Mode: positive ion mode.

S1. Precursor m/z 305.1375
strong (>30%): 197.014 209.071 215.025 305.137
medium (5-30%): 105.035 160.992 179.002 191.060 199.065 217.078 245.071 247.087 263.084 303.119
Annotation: Best ion formula, uncertain: C15H22NaO5+. This scan alone may not settle the call. Some main peaks are unassigned, so the spectrum may be mixed. Observed at 231 s.

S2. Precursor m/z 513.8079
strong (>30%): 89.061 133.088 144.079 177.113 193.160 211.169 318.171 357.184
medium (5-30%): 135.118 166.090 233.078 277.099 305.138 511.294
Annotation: Small ions: 135.118 C10H15+, 89.061 C4H9O2+. Possible markers: 89.061 (polyethylene glycol unit). Observed at 234 s.

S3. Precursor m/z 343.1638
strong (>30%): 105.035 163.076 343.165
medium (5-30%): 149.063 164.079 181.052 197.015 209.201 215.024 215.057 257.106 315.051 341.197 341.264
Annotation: Ion C17H24N2NaO4+, likely [M+Na]+ of C17H24N2O4; structure open. Another ion of the same compound would help confirm this. Estimated probability 0.86. Observed at 235 s.
Fragment ions: m/z 343.165 precursor | m/z 163.076 C10H11O2+ | m/z 105.035 C7H5O+

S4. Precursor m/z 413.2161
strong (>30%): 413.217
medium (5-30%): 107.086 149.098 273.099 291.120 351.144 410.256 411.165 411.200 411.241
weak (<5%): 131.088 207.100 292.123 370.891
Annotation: Best ion formula, uncertain: C19H34NaO8+. Another ion of the same compound would help confirm this. Observed at 263 s.

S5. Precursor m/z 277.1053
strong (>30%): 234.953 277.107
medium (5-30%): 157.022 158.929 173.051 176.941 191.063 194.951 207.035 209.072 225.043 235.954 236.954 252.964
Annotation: Reads as inorganic or metal-containing ion. This scan alone may not settle the call. Estimated probability 0.78. Observed at 232 s.

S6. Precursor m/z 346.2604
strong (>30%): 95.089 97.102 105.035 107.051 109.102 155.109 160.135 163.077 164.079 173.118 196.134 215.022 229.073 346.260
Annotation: The ion is C18H36NO5+. This scan alone may not settle the call. Observed at 242 s.

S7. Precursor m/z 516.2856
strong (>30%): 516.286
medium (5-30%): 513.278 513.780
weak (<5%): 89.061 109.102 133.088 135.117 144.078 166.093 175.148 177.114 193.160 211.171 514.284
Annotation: Small ions: 109.102 C8H13+, 89.061 C4H9O2+. Possible markers: 89.061 (polyethylene glycol unit). Observed at 233 s.

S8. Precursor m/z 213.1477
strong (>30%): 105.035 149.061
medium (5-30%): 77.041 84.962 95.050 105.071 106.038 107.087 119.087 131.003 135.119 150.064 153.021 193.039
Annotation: Best ion formula, uncertain: C12H21O3+. This scan alone may not settle the call. Estimated probability 0.79. Observed at 263 s.
Fragment ions: m/z 119.087 C9H11+ (loss of C3H10O3) | m/z 107.087 C8H11+ | m/z 105.071 C8H9+ | m/z 105.035 C7H5O+ | m/z 95.050 C6H7O+

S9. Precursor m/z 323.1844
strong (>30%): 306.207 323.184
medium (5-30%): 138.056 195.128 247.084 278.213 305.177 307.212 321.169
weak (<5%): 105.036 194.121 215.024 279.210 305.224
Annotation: Best ion formula, uncertain: C16H28NaO5+. This scan alone may not settle the call. Observed at 254 s.

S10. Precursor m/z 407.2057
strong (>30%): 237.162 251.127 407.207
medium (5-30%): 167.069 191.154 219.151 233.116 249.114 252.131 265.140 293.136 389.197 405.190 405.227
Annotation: Ion C20H32NaO7+, likely [M+Na]+ of C20H32O7; structure open. This scan alone may not settle the call. Estimated probability 0.75. Observed at 249 s.
Fragment ions: m/z 407.207 precursor | m/z 389.197 C20H30NaO6+ (loss of H2O) | m/z 265.140 C13H22NaO4+ | m/z 249.114 C14H17O4+

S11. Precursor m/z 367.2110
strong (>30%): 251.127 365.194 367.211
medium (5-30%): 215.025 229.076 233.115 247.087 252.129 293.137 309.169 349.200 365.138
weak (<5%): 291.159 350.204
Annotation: Best ion formula, uncertain: C20H31O6+. Estimated probability 0.64. Observed at 229 s.
Fragment ions: m/z 367.211 precursor | m/z 349.200 C20H29O5+ (loss of H2O) | m/z 309.169 C17H25O5+ (loss of C3H6O) | m/z 293.137 C16H21O5+ (loss of C4H10O) | m/z 291.159 C17H23O4+ (loss of C3H8O2) | m/z 251.127 C14H19O4+ | m/z 233.115 C14H17O3+

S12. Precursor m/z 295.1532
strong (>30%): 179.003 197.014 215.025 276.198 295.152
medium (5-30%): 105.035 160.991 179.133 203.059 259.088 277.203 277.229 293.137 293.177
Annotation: Best ion formula, uncertain: C16H23O5+. This scan alone may not settle the call. Some main peaks are unassigned, so the spectrum may be mixed. Observed at 238 s.

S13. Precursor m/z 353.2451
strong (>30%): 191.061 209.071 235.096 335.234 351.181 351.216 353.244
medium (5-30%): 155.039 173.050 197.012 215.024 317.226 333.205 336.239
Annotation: Best ion formula, uncertain: C19H33N2O4+. This scan alone may not settle the call. Observed at 231 s.

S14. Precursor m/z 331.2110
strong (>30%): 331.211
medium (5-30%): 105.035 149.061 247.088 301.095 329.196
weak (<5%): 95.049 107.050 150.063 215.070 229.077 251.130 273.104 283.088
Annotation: Tentative formulas, best first: C17H31O6+ (45% of fragment height). Observed at 227 s.

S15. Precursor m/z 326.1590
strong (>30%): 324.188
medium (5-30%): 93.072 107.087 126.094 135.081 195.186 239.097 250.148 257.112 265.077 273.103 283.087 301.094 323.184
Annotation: Small ions: 107.087 C8H11+. Observed at 248 s.

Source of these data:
Organism or sample type: Homo sapiens
Acquired on: impact
Sample: material: feces; extract: methanol-water (1:1); clinical group: healthy; method: C18 reverse phase, positive ESI, Bruker Maxis Impact
Dataset: SEED Grants - - Fecal
